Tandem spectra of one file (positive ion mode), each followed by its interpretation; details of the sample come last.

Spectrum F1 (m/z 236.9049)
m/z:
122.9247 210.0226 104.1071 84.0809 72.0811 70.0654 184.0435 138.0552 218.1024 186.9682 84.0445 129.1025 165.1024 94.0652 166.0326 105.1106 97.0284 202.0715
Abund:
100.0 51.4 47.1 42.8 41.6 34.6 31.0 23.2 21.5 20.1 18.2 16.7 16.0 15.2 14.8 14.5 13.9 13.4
No confident formula. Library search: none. tR 0.2 min.

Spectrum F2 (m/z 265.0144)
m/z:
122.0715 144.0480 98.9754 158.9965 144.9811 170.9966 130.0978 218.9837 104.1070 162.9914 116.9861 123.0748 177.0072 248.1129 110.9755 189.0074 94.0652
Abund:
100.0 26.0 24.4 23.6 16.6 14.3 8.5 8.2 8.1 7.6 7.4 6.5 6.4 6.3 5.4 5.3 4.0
Reads as calcium adduct ion (CaC12H10O3Na+). This scan alone may not settle the call. tR 0.2 min.

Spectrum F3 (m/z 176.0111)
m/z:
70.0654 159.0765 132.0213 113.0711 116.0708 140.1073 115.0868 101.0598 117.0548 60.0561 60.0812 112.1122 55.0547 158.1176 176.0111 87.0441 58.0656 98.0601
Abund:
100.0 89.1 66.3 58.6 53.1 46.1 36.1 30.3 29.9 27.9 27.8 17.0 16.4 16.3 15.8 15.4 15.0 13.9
Precursor loses CO2 to 132.0213. By mass alone: 87.0441 C4H7O2+, 55.0547 C4H7+. No confident formula. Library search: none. tR 0.2 min.

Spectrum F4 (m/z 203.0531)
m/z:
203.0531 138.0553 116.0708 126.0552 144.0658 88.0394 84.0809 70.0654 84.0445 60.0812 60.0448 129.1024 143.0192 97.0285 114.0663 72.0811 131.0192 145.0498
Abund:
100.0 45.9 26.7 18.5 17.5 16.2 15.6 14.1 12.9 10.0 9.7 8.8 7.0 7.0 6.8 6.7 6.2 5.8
By mass alone: 138.0553 C7H8NO2+, 126.0552 C6H8NO2+, 84.0445 C4H6NO+. Possible markers: 84.0445 (glutamate or glutamine fragment). No confident formula. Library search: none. tR 0.3 min.

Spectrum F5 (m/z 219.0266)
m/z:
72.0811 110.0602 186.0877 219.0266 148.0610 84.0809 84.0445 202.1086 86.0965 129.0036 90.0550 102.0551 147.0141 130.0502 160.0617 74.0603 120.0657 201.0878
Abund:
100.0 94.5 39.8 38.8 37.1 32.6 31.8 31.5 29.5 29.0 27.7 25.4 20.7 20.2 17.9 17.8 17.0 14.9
By mass alone: 102.0551 C4H8NO2+, 90.0550 C3H8NO2+, 84.0445 C4H6NO+. Possible markers: 84.0445 (glutamate or glutamine fragment). No confident formula. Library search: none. tR 0.3 min.

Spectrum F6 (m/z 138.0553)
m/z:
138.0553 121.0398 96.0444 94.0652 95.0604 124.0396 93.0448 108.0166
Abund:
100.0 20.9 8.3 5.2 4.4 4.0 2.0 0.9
Precursor loses C2H2O to 96.0444, CO2 to 94.0652. Tentative composition C7H8NO2+. tR 0.3 min.

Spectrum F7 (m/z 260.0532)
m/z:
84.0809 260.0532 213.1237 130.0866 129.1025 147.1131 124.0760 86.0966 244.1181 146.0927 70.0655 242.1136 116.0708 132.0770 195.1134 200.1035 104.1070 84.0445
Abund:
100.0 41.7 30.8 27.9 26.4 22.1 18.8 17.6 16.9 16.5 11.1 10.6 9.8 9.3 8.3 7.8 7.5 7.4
Ion C8H15KNO6+, likely [M+K]+ of C8H15NO6; structure open. Another ion of the same compound would help confirm this. tR 0.3 min.

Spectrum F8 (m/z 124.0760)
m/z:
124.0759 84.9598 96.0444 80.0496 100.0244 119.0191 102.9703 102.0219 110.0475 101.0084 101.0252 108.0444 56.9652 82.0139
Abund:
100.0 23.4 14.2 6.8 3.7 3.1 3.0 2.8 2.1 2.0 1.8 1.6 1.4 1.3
Precursor loses C2H4 to 96.0444. Ion C7H10NO+, likely [M+H]+ of C7H9NO; structure open. tR 0.3 min.

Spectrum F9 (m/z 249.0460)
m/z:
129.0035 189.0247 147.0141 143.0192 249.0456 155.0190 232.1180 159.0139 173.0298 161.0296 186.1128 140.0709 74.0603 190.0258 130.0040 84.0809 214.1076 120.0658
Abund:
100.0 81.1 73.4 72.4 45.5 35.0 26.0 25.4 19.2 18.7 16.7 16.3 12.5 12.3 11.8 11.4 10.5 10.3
Precursor loses C2H4O2 to 189.0247. No confident formula. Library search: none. tR 0.3 min.

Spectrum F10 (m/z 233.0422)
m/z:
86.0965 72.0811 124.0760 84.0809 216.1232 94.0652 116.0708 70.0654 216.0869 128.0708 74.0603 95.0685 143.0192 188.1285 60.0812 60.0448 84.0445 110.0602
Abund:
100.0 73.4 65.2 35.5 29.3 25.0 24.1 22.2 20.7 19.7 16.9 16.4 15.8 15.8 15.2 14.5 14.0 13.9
By mass alone: 116.0708 C5H10NO2+, 84.0809 C5H10N+, 72.0811 C4H10N+. Possible markers: 84.0809 (lysine or pipecolate immonium). No confident formula. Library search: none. tR 0.3 min.

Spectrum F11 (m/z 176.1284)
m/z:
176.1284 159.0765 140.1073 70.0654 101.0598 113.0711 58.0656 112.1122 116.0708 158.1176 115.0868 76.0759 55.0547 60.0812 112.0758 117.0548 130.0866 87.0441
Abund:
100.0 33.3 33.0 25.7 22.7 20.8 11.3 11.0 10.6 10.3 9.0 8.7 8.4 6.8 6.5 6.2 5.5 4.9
Precursor loses H2O to 158.1176, 2 H2O to 140.1073, C3H9N to 117.0548, CH2O2 + H2O to 112.1122. Ion C8H18NO3+, likely [M+H]+ of C8H17NO3; structure open. tR 0.3 min.
Ranked candidates for C8H17NO3 [M+H]+: 5-(2-hydroxypropylamino)pentanoic acid, CC(O)CNCCCCC(=O)O 0.24; 5-(3-hydroxypropylamino)pentanoic acid, O=C(O)CCCCNCCCO 0.04; none of these 0.72

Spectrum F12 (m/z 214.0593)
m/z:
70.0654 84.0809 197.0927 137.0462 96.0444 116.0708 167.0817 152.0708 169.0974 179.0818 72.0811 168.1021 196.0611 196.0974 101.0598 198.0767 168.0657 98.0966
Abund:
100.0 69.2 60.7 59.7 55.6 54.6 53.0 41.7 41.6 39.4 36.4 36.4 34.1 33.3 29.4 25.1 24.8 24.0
Tentative composition C6H13KN3O3+. This scan alone may not settle the call. tR 0.3 min.

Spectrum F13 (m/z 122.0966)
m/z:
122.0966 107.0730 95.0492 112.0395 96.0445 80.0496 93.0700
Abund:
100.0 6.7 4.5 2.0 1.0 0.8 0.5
Precursor loses C3H6 to 80.0496. [M+H]+ of C8H11N; best candidate, uncertain: N,N-Dimethylaniline, CN(C)c1ccccc1. tR 0.4 min.
Ranked candidates for C8H11N [M+H]+: N,N-Dimethylaniline, CN(C)c1ccccc1 0.53; 2,4,6-Trimethylpyridine, Cc1cc(C)nc(C)c1 0.14; 5-ethenyl-2-methyl-1,2-dihydropyridine, C=CC1=CNC(C)C=C1 0.04; none of these 0.29

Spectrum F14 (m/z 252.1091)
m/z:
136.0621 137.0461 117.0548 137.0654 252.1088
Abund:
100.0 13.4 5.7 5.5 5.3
[M+H]+ of C10H13N5O3; best candidate, uncertain: Deoxyadenosine, Nc1ncnc2c1ncn2C1CC(O)C(CO)O1. tR 0.4 min.
Ranked candidates for C10H13N5O3 [M+H]+: Deoxyadenosine, Nc1ncnc2c1ncn2C1CC(O)C(CO)O1 0.54; 5'-deoxyadenosine, CC1OC(n2cnc3c(N)ncnc32)C(O)C1O 0.05; none of these 0.41

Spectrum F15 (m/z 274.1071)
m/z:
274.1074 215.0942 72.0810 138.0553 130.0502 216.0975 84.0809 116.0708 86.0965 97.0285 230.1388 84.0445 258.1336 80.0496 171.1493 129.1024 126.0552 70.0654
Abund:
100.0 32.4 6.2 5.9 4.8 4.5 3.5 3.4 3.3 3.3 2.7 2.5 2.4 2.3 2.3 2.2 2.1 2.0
By mass alone: 138.0553 C7H8NO2+, 130.0502 C5H8NO3+, 72.0810 C4H10N+. Formula candidates: C15H16NO4+ (68% of fragment height). The first would be C15H15NO4 as [M+H]+. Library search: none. tR 0.4 min.

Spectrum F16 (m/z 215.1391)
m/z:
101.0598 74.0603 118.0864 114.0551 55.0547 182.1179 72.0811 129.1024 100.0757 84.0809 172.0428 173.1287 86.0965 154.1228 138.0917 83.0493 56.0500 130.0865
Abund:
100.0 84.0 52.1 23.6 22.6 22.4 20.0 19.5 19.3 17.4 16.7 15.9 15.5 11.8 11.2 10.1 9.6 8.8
Precursor loses C2H2O to 173.1287, C5H7NO3 to 86.0965. Ion C10H19N2O3+, likely [M+H]+ of C10H18N2O3; structure open. Class: Carboxylic acids and derivatives. tR 0.4 min.

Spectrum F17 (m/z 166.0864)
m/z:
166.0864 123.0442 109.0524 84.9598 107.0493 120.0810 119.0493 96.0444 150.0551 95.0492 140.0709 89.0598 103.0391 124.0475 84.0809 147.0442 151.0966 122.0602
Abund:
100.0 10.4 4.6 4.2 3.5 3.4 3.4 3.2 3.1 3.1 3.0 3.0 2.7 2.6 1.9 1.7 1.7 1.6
Precursor loses CH2O2 to 120.0810. Ion C9H12NO2+, likely [M+H]+ of C9H11NO2; structure open. tR 0.4 min.
Ranked candidates for C9H11NO2 [M+H]+: Phenylalanine, NC(Cc1ccccc1)C(=O)O 0.17; none of these 0.83

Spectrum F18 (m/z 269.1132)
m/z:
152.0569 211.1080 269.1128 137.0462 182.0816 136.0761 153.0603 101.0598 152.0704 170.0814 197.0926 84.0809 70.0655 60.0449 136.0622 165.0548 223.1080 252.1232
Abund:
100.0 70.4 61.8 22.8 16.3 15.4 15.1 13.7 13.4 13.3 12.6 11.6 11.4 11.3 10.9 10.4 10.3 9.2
Precursor loses CH2O2 to 223.1080. Composition C12H17N2O5+; not identified further. Class: Carboxylic acids and derivatives. tR 0.4 min.

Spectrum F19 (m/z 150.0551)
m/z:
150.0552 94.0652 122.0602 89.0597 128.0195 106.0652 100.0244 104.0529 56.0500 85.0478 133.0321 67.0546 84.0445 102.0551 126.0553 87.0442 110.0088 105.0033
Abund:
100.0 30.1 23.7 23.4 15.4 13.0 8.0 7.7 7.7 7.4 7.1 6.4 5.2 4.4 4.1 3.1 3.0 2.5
Precursor loses CO to 122.0602, CO2 to 106.0652. Composition C8H8NO2+; not identified further. tR 0.4 min.

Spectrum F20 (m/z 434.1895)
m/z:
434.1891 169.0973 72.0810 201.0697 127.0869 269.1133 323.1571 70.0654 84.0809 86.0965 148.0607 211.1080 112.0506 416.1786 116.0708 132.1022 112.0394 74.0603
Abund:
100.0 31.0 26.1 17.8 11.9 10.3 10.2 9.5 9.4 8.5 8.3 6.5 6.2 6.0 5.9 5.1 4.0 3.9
Precursor loses H2O to 416.1786. Ion C17H32N5O4S2+, likely [M+H]+ of C17H31N5O4S2; structure open. This scan alone may not settle the call. tR 0.4 min.

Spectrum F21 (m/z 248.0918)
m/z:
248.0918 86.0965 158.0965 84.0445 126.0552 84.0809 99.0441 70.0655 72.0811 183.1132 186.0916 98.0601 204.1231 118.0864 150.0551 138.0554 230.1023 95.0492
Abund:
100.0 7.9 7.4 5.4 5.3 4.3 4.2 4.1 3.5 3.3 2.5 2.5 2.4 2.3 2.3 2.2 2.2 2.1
Tentative composition C13H14NO4+. tR 0.4 min.

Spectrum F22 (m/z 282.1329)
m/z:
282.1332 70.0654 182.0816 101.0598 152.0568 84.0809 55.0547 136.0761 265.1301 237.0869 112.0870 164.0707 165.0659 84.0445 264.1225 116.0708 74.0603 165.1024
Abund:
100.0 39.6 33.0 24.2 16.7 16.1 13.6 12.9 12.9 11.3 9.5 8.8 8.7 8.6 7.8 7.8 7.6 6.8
Precursor loses H2O to 264.1225, C6H10O4 to 136.0761. Tentative composition C14H20NO5+. tR 0.4 min.

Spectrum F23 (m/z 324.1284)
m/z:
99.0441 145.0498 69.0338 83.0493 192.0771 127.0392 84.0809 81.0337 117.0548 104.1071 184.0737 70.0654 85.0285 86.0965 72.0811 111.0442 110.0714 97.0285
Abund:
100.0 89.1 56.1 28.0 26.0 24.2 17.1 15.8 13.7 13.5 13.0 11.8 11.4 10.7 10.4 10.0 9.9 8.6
Tentative composition C12H22NO9+. tR 0.4 min.

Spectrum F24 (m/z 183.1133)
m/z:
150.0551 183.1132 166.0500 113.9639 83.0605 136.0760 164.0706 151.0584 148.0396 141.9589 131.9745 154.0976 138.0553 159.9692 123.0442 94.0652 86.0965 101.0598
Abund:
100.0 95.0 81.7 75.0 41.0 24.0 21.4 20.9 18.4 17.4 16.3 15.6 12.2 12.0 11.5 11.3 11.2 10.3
Precursor loses C2H7N to 138.0553. Tentative composition C9H15N2O2+. Another ion of the same compound would help confirm this. Some main peaks are unassigned, so the spectrum may be mixed. tR 0.4 min.

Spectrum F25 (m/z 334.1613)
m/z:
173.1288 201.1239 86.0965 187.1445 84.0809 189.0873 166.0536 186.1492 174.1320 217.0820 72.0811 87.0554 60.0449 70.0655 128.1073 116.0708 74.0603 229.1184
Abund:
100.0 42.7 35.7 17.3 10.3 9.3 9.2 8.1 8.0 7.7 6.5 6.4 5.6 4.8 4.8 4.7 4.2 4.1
Ion C13H24N3O7+, likely [M+H]+ of C13H23N3O7; structure open. Class: Polypeptides. tR 0.4 min.
Ranked candidates for C13H23N3O7 [M+H]+: Ser-Leu-Asp, CC(C)CC(NC(=O)C(N)CO)C(=O)NC(CC(=O)O)C(=O)O 0.11; Ser-Ile-Asp, CCC(C)C(NC(=O)C(N)CO)C(=O)NC(CC(=O)O)C(=O)O 0.03; none of these 0.86

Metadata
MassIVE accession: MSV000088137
